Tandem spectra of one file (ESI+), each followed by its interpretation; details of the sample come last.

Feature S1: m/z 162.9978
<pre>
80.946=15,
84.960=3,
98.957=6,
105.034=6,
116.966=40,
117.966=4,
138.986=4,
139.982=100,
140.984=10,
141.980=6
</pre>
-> Reads as inorganic or metal-containing ion. Confidence 0.80. Elutes at 104 s.

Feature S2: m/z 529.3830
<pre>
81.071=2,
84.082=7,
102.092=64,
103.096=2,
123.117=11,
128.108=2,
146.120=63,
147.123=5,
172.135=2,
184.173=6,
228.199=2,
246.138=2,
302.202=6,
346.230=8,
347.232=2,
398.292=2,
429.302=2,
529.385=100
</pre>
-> Fragments with one fitting formula: 102.092 C5H12NO+. Elutes at 106 s.

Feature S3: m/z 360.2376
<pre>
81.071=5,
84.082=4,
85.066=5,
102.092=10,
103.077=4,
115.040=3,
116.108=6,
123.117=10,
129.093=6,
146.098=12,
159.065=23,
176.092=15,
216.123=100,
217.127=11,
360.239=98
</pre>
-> Best ion formula, uncertain: C18H34NO6+. Confidence 0.58. Elutes at 106 s.
Assigned peaks: m/z 102.092 C5H12NO+; m/z 159.065 C7H11O4+; m/z 176.092 C7H14NO4+; m/z 216.123 C10H18NO4+; m/z 360.239 C18H34NO6+ precursor

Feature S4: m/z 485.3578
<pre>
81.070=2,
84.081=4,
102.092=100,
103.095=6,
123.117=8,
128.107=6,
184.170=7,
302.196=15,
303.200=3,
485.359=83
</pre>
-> Likely CC1(C)CC(OC(=O)CCC(=O)OC2CC(C)(C)N(CCO)C(C)(C)C2)CC(C)(C)N1CCO (C26H48N2O6, [M+H]+). Confidence 0.72. Elutes at 108 s.
Possible structures for C26H48N2O6 [M+H]+ (probability): CC1(C)CC(OC(=O)CCC(=O)OC2CC(C)(C)N(CCO)C(C)(C)C2)CC(C)(C)N1CCO 72%; CCON1C(C)(C)CC(OC(=O)CCC(=O)OC2CC(C)(C)N(OCC)C(C)(C)C2)CC1(C)C 4%; not listed 24%
Assigned peaks: m/z 84.081 C5H10N+ tetrahydropyridinium (piperidine type); m/z 102.092 C5H12NO+; m/z 128.107 C7H14NO+; m/z 184.170 C11H22NO+ from *C1CC(C)(C)N(CCO)C(C)(C)C1; m/z 302.196 C15H28NO5+ from *OC(=O)CCC(=O)OC1CC(C)(C)N(CCO)C(C)(C)C1; m/z 485.359 C26H49N2O6+ precursor

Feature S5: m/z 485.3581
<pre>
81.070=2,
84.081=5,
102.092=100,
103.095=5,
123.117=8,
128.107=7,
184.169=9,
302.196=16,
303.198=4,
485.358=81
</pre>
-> Likely CC1(C)CC(OC(=O)CCC(=O)OC2CC(C)(C)N(CCO)C(C)(C)C2)CC(C)(C)N1CCO (C26H48N2O6, [M+H]+). Class: Piperidines. Confidence 0.72. Elutes at 114 s.
Possible structures for C26H48N2O6 [M+H]+ (probability): CC1(C)CC(OC(=O)CCC(=O)OC2CC(C)(C)N(CCO)C(C)(C)C2)CC(C)(C)N1CCO 72%; CCON1C(C)(C)CC(OC(=O)CCC(=O)OC2CC(C)(C)N(OCC)C(C)(C)C2)CC1(C)C 4%; not listed 24%
Assigned peaks: m/z 84.081 C5H10N+ tetrahydropyridinium (piperidine type); m/z 102.092 C5H12NO+; m/z 128.107 C7H14NO+; m/z 184.169 C11H22NO+ from *C1CC(C)(C)N(CCO)C(C)(C)C1; m/z 302.196 C15H28NO5+ from *OC(=O)CCC(=O)OC1CC(C)(C)N(CCO)C(C)(C)C1; m/z 485.358 C26H49N2O6+ precursor

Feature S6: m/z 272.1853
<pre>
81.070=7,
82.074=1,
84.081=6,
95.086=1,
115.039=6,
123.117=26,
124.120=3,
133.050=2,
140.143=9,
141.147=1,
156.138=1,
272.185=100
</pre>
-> Tentatively COC(=O)CCC(=O)OC1CC(C)(C)NC(C)(C)C1 or a related isomer (C14H25NO4, [M+H]+). Confidence 0.51. Elutes at 114 s.
Possible structures for C14H25NO4 [M+H]+ (probability): COC(=O)CCC(=O)OC1CC(C)(C)NC(C)(C)C1 28%; CC1(C)CC(OC(=O)CCCC(=O)O)CC(C)(C)N1 28%; not listed 44%
Assigned peaks: m/z 81.070 C6H9+; m/z 84.081 C5H10N+; m/z 95.086 C7H11+; m/z 115.039 C5H7O3+; m/z 133.050 C5H9O4+; m/z 140.143 C9H18N+; m/z 272.185 C14H26NO4+ precursor

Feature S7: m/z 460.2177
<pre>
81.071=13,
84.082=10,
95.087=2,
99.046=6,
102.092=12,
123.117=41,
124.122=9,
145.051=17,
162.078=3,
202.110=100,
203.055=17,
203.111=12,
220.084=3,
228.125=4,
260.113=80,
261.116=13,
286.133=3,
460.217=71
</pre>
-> Best ion formula, uncertain: C21H34NO10+. Another ion of the same compound would help confirm this. Elutes at 115 s.

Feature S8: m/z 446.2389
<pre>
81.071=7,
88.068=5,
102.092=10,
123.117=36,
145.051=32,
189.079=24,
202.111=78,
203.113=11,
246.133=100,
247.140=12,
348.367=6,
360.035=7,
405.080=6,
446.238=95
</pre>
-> Fragments with one fitting formula: 102.092 C5H12NO+. Elutes at 116 s.

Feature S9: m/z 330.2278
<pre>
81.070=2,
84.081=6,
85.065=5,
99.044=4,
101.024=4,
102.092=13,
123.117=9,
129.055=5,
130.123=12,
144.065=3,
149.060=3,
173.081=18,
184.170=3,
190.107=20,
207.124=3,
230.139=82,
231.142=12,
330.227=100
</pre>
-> Likely formula C17H31NO5 ([M+H]+, ion C17H32NO5+). Confidence 0.81. Elutes at 118 s.
Possible structures for C17H31NO5 [M+H]+ (probability): CCOC(=O)CCC(=O)OCCN1C(C)(C)CC(O)CC1(C)C (in silico) 15%; CCOC(=O)CCC(=O)OC(C)N1C(C)(C)CC(O)CC1(C)C 9%; not listed 76%
Assigned peaks: m/z 84.081 C5H10N+; m/z 85.065 C5H9O+; m/z 99.044 C5H7O2+; m/z 101.024 C4H5O3+; m/z 102.092 C5H12NO+; m/z 129.055 C6H9O3+; m/z 130.123 C7H16NO+; m/z 149.060 C9H9O2+; m/z 173.081 C8H13O4+; m/z 184.170 C11H22NO+; m/z 190.107 C8H16NO4+; m/z 230.139 C11H20NO4+; m/z 330.227 C17H32NO5+ precursor

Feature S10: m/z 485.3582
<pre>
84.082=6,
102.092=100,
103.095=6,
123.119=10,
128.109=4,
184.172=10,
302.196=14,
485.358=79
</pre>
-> Likely formula C26H48N2O6 ([M+H]+, ion C26H49N2O6+). A better scan would help confirm this. Confidence 0.76. Elutes at 120 s.
Possible structures for C26H48N2O6 [M+H]+ (probability): CC1(C)CC(OC(=O)CCC(=O)OC2CC(C)(C)N(CCO)C(C)(C)C2)CC(C)(C)N1CCO 25%; not listed 75%
Assigned peaks: m/z 102.092 C5H12NO+; m/z 302.196 C15H28NO5+; m/z 485.358 C26H49N2O6+ precursor

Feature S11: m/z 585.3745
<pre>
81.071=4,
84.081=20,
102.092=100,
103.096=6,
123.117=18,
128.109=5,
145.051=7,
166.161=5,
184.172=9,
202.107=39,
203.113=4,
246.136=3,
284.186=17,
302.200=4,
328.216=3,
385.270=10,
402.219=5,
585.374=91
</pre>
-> Best ion formula, uncertain: C30H53N2O9+. Confidence 0.69. Elutes at 121 s.
Possible structures for C30H52N2O9 [M+H]+ (probability): CC1(C)CC(OC(=O)CCC(=O)OC2CC(C)(C)N(CCOC(=O)CCC(=O)O)C(C)(C)C2)CC(C)(C)N1CCO (in silico) 10%; not listed 90%
Assigned peaks: m/z 84.081 C5H10N+; m/z 102.092 C5H12NO+; m/z 202.107 C9H16NO4+; m/z 284.186 C15H26NO4+; m/z 385.270 C20H37N2O5+; m/z 585.374 C30H53N2O9+ precursor

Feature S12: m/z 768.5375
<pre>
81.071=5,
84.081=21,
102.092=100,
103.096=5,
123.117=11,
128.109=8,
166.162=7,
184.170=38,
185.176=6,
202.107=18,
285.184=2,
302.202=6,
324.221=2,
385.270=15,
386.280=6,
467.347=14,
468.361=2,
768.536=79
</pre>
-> Fragments with one fitting formula: 102.092 C5H12NO+, 84.081 C5H10N+. Often a marker: 84.081 (lysine or pipecolate immonium); isomers are possible. Elutes at 122 s.

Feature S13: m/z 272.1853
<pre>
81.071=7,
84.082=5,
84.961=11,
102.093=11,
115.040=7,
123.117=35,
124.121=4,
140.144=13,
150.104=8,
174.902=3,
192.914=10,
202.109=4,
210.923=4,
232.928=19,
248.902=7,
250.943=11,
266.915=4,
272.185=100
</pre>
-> Likely formula C14H25NO4 ([M+H]+, ion C14H26NO4+). Elutes at 124 s.

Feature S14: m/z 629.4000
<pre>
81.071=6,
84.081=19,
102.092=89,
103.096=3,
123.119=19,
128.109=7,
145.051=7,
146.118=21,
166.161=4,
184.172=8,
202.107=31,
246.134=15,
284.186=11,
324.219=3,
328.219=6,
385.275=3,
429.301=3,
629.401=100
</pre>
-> Best ion formula, uncertain: C32H57N2O10+. Confidence 0.60. Elutes at 124 s.
Possible structures for C32H56N2O10 [M+H]+ (probability): CC1(C)CC(OC(=O)CCC(=O)OCCOC(=O)CCC(=O)OC2CC(C)(C)N(CCO)C(C)(C)C2)CC(C)(C)N1CCO (in silico) 14%; not listed 86%
Assigned peaks: m/z 81.071 C6H9+; m/z 84.081 C5H10N+; m/z 102.092 C5H12NO+; m/z 146.118 C7H16NO2+; m/z 166.161 C11H20N+; m/z 202.107 C9H16NO4+; m/z 246.134 C11H20NO5+; m/z 284.186 C15H26NO4+; m/z 629.401 C32H57N2O10+ precursor

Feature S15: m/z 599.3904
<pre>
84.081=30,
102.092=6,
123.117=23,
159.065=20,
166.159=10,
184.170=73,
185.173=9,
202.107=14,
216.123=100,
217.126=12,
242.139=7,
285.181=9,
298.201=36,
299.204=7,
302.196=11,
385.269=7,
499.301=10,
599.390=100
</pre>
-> Best ion formula, uncertain: C31H55N2O9+. Confidence 0.67. Elutes at 125 s.
Assigned peaks: m/z 84.081 C5H10N+; m/z 102.092 C5H12NO+; m/z 159.065 C7H11O4+; m/z 166.159 C11H20N+; m/z 184.170 C11H22NO+; m/z 202.107 C9H16NO4+; m/z 216.123 C10H18NO4+; m/z 242.139 C12H20NO4+; m/z 285.181 C14H25N2O4+; m/z 298.201 C16H28NO4+; m/z 302.196 C15H28NO5+; m/z 385.269 C20H37N2O5+; m/z 499.301 C25H43N2O8+; m/z 599.390 C31H55N2O9+ precursor

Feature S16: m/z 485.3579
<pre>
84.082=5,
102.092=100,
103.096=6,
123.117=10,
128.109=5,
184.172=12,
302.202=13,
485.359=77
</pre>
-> Likely formula C26H48N2O6 ([M+H]+, ion C26H49N2O6+). A better scan would help confirm this. Confidence 0.75. Elutes at 126 s.
Possible structures for C26H48N2O6 [M+H]+ (probability): CC1(C)CC(OC(=O)CCC(=O)OC2CC(C)(C)N(CCO)C(C)(C)C2)CC(C)(C)N1CCO 25%; not listed 75%
Assigned peaks: m/z 102.092 C5H12NO+; m/z 485.359 C26H49N2O6+ precursor

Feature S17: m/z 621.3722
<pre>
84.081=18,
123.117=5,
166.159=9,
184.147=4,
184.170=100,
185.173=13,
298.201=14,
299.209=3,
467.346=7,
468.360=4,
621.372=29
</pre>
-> Fragments with one fitting formula: 166.159 C11H20N+, 84.081 C5H10N+. Often a marker: 84.081 (lysine or pipecolate immonium); isomers are possible. Elutes at 126 s.

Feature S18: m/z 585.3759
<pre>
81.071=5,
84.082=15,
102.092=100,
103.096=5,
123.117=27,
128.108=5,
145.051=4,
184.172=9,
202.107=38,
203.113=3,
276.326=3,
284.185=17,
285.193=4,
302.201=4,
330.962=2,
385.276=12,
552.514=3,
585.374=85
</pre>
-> Best ion formula, uncertain: C30H53N2O9+. Confidence 0.69. Elutes at 127 s.
Possible structures for C30H52N2O9 [M+H]+ (probability): CC1(C)CC(OC(=O)CCC(=O)OC2CC(C)(C)N(CCOC(=O)CCC(=O)O)C(C)(C)C2)CC(C)(C)N1CCO (in silico) 10%; not listed 90%
Assigned peaks: m/z 81.071 C6H9+; m/z 102.092 C5H12NO+; m/z 128.108 C7H14NO+; m/z 145.051 C6H9O4+; m/z 202.107 C9H16NO4+; m/z 284.185 C15H26NO4+; m/z 585.374 C30H53N2O9+ precursor

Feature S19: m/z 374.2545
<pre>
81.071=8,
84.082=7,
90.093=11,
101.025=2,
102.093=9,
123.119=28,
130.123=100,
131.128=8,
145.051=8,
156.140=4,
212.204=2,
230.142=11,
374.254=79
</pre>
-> Likely formula C19H35NO6 ([M+H]+, ion C19H36NO6+). A better scan would help confirm this. Confidence 0.75. Elutes at 128 s.
Assigned peaks: m/z 130.123 C7H16NO+; m/z 374.254 C19H36NO6+ precursor

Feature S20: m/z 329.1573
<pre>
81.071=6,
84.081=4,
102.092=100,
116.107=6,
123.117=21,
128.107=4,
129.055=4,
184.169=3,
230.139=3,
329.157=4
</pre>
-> Best ion formula, uncertain: C16H25O7+. A better scan would help confirm this. Much of the strong signal is not assigned to this ion. Elutes at 130 s.

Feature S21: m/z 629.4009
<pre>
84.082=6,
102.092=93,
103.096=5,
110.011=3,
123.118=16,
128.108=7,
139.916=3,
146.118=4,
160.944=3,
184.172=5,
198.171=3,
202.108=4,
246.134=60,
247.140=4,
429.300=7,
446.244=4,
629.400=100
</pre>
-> Best ion formula, uncertain: C32H57N2O10+. Confidence 0.60. Elutes at 130 s.
Possible structures for C32H56N2O10 [M+H]+ (probability): CC1(C)CC(OC(=O)CCC(=O)OCCOC(=O)CCC(=O)OC2CC(C)(C)N(CCO)C(C)(C)C2)CC(C)(C)N1CCO (in silico) 14%; not listed 86%
Assigned peaks: m/z 102.092 C5H12NO+; m/z 128.108 C7H14NO+; m/z 202.108 C9H16NO4+; m/z 246.134 C11H20NO5+; m/z 629.400 C32H57N2O10+ precursor

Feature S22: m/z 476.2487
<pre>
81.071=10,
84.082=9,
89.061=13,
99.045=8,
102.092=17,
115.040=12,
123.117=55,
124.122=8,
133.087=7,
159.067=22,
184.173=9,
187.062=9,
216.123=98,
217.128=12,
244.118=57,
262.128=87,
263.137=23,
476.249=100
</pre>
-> Best ion formula, uncertain: C22H38NO10+. A better scan would help confirm this. Confidence 0.90. Elutes at 133 s.
Assigned peaks: m/z 81.071 C6H9+; m/z 89.061 C4H9O2+; m/z 99.045 C5H7O2+; m/z 115.040 C5H7O3+; m/z 133.087 C6H13O3+; m/z 159.067 C10H9NO+•; m/z 216.123 C10H18NO4+; m/z 244.118 C11H18NO5+; m/z 262.128 C11H20NO6+; m/z 476.249 C22H38NO10+ precursor

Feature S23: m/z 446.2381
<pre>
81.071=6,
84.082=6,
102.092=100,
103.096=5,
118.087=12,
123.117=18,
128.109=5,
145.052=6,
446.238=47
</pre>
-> Fragments with one fitting formula: 118.087 C5H12NO2+, 102.092 C5H12NO+. Elutes at 133 s.

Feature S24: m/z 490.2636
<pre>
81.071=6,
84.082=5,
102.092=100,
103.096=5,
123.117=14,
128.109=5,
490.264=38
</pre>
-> Best ion formula, uncertain: C23H40NO10+. A better scan would help confirm this. Confidence 0.72. Elutes at 136 s.

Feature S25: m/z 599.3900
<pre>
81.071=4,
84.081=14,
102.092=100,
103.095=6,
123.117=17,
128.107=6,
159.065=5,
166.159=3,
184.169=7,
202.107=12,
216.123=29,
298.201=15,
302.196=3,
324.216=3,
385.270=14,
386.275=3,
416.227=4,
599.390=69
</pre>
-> Fragments with one fitting formula: 102.092 C5H12NO+, 84.081 C5H10N+. Elutes at 138 s.

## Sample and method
Listed for the study as a whole: Homo sapiens, environmental samples
Instrument: Orbitrap (Q-Exactive)
Study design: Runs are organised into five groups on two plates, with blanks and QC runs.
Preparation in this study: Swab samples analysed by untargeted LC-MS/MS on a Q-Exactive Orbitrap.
Material: swab
MassIVE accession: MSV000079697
